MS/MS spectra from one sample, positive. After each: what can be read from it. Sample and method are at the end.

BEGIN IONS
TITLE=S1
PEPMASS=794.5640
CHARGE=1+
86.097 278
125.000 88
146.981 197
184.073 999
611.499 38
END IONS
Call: Ion formula probably C45H81NO8P+. Retention 11.9 min.
Peaks:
- 86.097 C5H12N+
- 125.000 C2H6O4P+
- 184.073 C5H15NO4P+

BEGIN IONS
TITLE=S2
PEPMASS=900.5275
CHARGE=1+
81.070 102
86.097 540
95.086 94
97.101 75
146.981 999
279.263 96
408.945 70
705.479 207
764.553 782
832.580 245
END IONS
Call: By mass alone: 97.101 C7H13+, 95.086 C7H11+, 86.097 C5H12N+, 81.070 C6H9+. Retention 11.7 min.

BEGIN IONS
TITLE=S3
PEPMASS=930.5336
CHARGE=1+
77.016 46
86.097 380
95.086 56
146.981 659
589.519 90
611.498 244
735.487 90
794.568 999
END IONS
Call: By mass alone: 95.086 C7H11+, 86.097 C5H12N+. Retention 11.8 min.

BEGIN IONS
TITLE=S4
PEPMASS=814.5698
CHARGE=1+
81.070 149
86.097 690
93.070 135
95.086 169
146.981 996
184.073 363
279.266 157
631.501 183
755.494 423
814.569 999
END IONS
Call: Probably PC O-38:6, C46H82NO7P, as [M+Na]+. This ion alone may not settle the call. Estimated probability 0.81. Retention 12.0 min.
Peaks:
- 81.070 C6H9+
- 86.097 C5H12N+
- 93.070 C7H9+
- 95.086 C7H11+
- 146.981 C2H5NaO4P+
- 279.266 C17H36NaO+
- 814.569 C46H82NNaO7P+ precursor

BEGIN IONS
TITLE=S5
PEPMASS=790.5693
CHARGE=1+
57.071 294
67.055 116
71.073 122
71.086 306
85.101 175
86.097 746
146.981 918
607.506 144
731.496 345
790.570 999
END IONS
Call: Tentatively the lipid PC O-36:4 (C44H82NO7P, [M+Na]+). Estimated probability 0.54. Retention 11.8 min.
Peaks:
- 57.071 C4H9+
- 67.055 C5H7+
- 71.086 C5H11+
- 85.101 C6H13+
- 86.097 C5H12N+
- 146.981 C2H5NaO4P+
- 790.570 C44H82NNaO7P+ precursor

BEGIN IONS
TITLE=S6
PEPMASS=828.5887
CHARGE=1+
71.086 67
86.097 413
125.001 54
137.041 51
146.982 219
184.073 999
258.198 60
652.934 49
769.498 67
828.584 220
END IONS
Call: Ion formula probably C47H84NNaO7P+. This ion alone may not settle the call. Estimated probability 0.65. Retention 12.0 min.
Peaks:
- 71.086 C5H11+
- 86.097 C5H12N+
- 146.982 C2H5NaO4P+
- 828.584 C47H84NNaO7P+ precursor

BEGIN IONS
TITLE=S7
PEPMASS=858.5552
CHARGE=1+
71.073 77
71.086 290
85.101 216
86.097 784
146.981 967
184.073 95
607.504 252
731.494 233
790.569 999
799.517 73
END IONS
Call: By mass alone: 86.097 C5H12N+, 85.101 C6H13+, 71.086 C5H11+. Retention 11.6 min.

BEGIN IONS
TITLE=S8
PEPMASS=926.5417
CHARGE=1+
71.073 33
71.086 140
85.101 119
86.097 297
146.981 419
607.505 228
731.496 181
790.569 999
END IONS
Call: By mass alone: 86.097 C5H12N+, 85.101 C6H13+, 71.086 C5H11+. Retention 11.6 min.

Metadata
Organism or sample type: Homo sapiens
Acquired on: Q-Exactive HF
This injection: time: before training; treatment: before mindfulness training (control)
Dataset: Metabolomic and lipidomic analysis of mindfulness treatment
